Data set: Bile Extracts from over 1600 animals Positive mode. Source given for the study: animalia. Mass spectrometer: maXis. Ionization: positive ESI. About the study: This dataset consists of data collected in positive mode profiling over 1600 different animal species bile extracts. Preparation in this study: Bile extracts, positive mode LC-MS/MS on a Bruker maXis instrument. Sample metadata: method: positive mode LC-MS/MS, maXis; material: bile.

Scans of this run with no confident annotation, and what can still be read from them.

{"title": "S1", "retentionTimeS": 219, "pepmass": 211.1687, "msms": {"95.0804": 80, "105.0685": [197, "C8H9+"], "107.0846": [210, "C8H11+"], "108.0876": 75, "119.0837": 349, "133.1011": [1000, "C10H13+ (loss of C3H10O2)"], "134.1021": 150, "135.1127": 231, "175.1475": [193, "C13H19+ (loss of 2 H2O)"], "192.0080": 72}}
Interpretation: Ion C13H23O2+, likely [M+H]+ of C13H22O2; structure open.

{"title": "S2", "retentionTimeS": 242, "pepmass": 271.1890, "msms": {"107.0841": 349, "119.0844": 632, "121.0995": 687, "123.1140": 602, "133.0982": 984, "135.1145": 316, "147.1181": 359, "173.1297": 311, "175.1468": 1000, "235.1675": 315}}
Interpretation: Ion C15H27O4+, likely [M+H]+ of C15H26O4; structure open. Some main peaks are unassigned, so the spectrum may be mixed.

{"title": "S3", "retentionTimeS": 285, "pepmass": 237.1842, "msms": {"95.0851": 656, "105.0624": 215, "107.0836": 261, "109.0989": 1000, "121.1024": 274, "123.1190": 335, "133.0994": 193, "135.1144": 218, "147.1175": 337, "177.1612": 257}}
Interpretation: Best ion formula, uncertain: C15H25O2+. This spectrum alone may not be enough to confirm it. Some main peaks are unassigned, so the spectrum may be mixed.

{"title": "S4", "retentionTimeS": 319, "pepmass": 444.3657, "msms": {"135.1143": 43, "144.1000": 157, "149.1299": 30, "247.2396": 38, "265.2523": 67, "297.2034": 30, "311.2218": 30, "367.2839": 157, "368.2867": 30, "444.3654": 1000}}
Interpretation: No formula scored well. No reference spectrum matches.

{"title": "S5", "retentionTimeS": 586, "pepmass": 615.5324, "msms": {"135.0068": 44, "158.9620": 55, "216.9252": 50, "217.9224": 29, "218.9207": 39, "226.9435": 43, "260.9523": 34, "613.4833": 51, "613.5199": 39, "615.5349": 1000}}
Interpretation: Best ion formula, uncertain: C38H72NaO4+. This ion alone may not settle the call.

{"title": "S6", "retentionTimeS": 601, "pepmass": 792.4963, "msms": {"158.9633": 298, "184.0715": [1000, "C5H15NO4P+"], "185.0761": 130, "226.9529": 342, "542.4933": [56, "C36H64NO2+"], "588.5135": [140, "C34H70NO6+"], "675.4594": 56, "675.4965": 111, "676.4476": 65, "676.5038": 128}}
Interpretation: Best ion formula, uncertain: C40H75NO12P+. Likely class: Glycerophospholipids.
